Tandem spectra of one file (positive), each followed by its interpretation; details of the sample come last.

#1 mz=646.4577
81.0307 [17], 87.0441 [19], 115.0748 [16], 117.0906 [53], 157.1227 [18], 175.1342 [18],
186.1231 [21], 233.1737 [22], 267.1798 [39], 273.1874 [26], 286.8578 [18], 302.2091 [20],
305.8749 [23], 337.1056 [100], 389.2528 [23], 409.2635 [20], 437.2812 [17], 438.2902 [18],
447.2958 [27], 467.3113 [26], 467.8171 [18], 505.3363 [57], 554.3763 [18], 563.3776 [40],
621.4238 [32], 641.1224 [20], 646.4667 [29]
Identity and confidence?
Fragments with one fitting formula: 157.1227 C9H17O2+, 87.0441 C4H7O2+. No formula scored well. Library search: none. It comes off at 583 s.

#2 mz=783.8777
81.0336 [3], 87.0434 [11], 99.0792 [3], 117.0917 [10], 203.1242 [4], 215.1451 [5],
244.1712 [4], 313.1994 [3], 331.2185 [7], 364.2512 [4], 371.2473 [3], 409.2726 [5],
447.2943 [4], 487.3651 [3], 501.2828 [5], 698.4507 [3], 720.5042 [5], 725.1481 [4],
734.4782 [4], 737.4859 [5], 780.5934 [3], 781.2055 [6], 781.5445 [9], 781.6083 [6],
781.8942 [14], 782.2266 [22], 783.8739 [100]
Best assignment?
Fragments with one fitting formula: 117.0917 C6H13O2+, 87.0434 C4H7O2+, 81.0336 C5H5O+. No formula scored well. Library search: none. It comes off at 590 s.

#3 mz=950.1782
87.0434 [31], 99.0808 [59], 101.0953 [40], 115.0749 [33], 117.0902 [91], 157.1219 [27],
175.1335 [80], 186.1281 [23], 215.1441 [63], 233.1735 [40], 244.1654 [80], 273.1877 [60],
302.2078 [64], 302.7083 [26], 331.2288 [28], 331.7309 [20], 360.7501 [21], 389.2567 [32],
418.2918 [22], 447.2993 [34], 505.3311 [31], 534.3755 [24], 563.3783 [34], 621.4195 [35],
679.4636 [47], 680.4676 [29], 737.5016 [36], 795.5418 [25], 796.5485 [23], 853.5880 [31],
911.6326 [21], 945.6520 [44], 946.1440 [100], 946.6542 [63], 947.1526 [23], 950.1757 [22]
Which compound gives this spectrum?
Fragments with one fitting formula: 99.0808 C6H11O+, 87.0434 C4H7O2+. No formula scored well. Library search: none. It comes off at 586 s.

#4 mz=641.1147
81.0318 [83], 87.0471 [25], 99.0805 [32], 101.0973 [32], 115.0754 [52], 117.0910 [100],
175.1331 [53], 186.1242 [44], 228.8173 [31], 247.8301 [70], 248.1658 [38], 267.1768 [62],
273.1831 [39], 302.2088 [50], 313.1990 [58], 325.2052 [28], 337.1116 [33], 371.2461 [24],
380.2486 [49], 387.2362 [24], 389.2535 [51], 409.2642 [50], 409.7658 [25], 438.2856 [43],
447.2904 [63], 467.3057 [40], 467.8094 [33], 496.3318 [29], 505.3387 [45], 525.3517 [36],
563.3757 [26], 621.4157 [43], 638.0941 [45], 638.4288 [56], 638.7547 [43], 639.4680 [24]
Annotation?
Tentative composition C30H25O16+. A better scan would help confirm this. Some main peaks are unassigned, so the spectrum may be mixed. It comes off at 585 s.

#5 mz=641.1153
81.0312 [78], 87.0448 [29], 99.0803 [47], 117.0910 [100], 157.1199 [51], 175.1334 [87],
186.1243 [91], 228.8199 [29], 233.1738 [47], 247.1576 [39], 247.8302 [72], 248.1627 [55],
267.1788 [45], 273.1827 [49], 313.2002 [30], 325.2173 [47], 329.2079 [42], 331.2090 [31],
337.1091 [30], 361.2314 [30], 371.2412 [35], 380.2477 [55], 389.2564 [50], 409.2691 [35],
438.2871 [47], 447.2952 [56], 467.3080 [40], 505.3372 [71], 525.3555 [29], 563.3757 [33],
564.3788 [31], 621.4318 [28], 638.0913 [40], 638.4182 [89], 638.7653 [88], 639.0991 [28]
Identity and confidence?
Tentative composition C30H25O16+. A better scan would help confirm this. Some main peaks are unassigned, so the spectrum may be mixed. It comes off at 584 s.

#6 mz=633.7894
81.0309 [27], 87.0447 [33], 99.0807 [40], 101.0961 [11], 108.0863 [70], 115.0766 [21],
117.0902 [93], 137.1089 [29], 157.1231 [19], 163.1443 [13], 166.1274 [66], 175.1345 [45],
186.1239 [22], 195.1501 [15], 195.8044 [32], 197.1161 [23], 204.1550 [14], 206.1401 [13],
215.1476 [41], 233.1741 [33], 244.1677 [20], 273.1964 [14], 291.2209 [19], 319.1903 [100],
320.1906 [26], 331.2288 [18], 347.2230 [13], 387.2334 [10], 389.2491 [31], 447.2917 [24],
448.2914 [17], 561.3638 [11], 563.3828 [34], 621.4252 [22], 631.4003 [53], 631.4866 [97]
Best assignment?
Fragments with one fitting formula: 101.0961 C6H13O+, 99.0807 C6H11O+, 87.0447 C4H7O2+. No formula scored well. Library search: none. It comes off at 587 s.

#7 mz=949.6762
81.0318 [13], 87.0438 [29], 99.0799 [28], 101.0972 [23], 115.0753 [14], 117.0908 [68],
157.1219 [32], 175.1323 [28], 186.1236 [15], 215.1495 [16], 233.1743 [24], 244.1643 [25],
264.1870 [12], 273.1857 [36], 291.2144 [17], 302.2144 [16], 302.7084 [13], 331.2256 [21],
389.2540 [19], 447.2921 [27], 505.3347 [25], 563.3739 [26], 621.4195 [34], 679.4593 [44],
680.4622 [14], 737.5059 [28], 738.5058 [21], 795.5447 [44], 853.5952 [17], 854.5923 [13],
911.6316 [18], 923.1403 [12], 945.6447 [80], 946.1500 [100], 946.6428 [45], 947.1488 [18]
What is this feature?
Fragments with one fitting formula: 87.0438 C4H7O2+. No formula scored well. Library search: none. It comes off at 585 s.

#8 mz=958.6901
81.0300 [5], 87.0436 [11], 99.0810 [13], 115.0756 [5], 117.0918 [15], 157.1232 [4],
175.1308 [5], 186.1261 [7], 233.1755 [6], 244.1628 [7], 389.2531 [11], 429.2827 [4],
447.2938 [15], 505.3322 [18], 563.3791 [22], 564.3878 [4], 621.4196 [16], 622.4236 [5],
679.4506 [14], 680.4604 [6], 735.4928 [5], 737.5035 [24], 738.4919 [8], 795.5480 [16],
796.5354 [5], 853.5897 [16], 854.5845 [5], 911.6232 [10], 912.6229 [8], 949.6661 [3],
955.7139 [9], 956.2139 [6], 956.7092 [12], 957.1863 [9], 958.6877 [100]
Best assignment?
Fragments with one fitting formula: 117.0918 C6H13O2+, 115.0756 C6H11O2+, 99.0810 C6H11O+, 87.0436 C4H7O2+. No formula scored well. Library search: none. It comes off at 585 s.

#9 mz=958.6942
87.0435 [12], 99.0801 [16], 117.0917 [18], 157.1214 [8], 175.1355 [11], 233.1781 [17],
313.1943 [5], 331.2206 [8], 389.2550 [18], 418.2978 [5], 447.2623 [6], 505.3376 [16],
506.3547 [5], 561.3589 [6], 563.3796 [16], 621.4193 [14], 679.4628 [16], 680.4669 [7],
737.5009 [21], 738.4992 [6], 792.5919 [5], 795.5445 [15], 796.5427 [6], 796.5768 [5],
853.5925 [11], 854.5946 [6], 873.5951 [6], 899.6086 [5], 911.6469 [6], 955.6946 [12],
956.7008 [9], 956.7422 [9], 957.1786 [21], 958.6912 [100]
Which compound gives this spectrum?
Fragments with one fitting formula: 117.0917 C6H13O2+, 87.0435 C4H7O2+. No formula scored well. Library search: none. It comes off at 583 s.

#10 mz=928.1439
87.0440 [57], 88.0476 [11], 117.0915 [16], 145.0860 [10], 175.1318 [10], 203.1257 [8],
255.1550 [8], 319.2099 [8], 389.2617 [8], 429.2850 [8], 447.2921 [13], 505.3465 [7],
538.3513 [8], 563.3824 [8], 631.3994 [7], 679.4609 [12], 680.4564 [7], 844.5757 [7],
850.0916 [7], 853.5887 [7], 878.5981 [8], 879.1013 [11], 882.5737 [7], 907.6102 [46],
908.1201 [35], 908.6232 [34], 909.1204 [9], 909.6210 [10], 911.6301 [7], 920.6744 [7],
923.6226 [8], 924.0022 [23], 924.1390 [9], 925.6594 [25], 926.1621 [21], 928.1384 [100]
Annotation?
Fragments with one fitting formula: 145.0860 C7H13O3+, 117.0915 C6H13O2+, 87.0440 C4H7O2+. No formula scored well. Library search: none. It comes off at 582 s.

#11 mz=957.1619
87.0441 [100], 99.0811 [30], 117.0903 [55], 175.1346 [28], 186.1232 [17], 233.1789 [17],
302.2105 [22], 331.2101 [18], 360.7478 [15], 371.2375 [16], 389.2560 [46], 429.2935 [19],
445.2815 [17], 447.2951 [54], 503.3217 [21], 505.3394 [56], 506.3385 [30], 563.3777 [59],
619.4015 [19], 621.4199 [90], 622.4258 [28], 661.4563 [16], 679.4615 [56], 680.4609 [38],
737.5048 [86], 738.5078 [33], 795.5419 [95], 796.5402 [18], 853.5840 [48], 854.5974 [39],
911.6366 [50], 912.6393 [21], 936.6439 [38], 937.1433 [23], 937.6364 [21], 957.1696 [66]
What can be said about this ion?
Fragments with one fitting formula: 99.0811 C6H11O+, 87.0441 C4H7O2+. No formula scored well. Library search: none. It comes off at 589 s.

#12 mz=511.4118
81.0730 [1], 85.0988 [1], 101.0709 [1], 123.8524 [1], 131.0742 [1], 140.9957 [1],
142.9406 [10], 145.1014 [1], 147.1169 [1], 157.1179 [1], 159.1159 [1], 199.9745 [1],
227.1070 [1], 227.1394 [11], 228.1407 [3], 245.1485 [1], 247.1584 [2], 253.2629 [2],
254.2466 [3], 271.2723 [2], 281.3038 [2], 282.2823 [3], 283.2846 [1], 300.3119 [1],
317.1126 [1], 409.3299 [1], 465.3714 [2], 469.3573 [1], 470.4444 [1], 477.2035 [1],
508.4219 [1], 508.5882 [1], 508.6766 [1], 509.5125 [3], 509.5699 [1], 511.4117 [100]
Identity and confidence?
Precursor loses C2H6O to 465.3714. Fragments with one fitting formula: 159.1159 C12H15+, 147.1169 C11H15+, 145.1014 C11H13+, 101.0709 C4H9N2O+. No formula scored well. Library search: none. It comes off at 585 s.

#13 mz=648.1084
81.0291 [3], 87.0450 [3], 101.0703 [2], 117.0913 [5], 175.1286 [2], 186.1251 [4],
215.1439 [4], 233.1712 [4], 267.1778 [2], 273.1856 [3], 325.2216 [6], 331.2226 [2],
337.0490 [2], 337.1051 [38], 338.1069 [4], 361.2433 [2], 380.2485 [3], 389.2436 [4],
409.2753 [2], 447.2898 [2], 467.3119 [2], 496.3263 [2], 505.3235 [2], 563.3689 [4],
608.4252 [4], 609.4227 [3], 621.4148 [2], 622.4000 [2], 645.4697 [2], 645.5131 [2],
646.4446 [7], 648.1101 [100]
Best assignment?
Fragments with one fitting formula: 117.0913 C6H13O2+, 101.0703 C4H9N2O+. No formula scored well. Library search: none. It comes off at 582 s.

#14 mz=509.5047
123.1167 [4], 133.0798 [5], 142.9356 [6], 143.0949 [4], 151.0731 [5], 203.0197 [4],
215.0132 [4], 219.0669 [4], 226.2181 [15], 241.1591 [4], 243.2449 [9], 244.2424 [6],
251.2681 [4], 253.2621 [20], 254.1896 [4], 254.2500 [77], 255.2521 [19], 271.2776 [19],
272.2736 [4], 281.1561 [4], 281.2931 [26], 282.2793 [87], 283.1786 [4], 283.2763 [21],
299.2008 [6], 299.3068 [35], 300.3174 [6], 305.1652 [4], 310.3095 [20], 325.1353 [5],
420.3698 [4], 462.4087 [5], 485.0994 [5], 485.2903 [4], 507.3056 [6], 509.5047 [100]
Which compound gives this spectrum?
The ion is C32H65N2O2+. A better scan would help confirm this. It comes off at 582 s.

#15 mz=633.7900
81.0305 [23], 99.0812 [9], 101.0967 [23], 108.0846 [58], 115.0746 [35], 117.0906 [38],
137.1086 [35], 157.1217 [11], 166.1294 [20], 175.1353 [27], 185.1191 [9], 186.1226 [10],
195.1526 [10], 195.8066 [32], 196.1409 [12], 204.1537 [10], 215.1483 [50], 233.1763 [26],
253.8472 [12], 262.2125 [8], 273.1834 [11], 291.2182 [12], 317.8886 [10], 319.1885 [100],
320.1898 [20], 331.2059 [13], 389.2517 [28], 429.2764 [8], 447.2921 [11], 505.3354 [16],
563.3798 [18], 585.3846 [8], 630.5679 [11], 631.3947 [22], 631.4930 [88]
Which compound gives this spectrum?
Fragments with one fitting formula: 101.0967 C6H13O+, 99.0812 C6H11O+. No formula scored well. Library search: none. It comes off at 588 s.

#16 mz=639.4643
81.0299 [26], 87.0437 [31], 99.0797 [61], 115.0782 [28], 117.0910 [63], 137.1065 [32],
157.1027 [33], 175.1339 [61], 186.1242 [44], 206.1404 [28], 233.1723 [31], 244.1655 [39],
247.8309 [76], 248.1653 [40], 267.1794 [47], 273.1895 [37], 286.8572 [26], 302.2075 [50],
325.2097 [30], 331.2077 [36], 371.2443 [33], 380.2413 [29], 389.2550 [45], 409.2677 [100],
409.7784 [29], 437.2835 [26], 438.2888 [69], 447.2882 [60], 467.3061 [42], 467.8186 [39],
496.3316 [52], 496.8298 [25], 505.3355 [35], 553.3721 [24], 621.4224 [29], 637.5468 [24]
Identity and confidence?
Fragments with one fitting formula: 137.1065 C8H13N2+, 117.0910 C6H13O2+, 87.0437 C4H7O2+. No formula scored well. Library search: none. It comes off at 589 s.

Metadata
Organism or sample type: Homo sapiens
Acquired on: maXis
Study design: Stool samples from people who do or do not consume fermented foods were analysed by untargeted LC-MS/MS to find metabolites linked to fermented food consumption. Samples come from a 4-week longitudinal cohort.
Material: feces
Study: Danone fermentation study
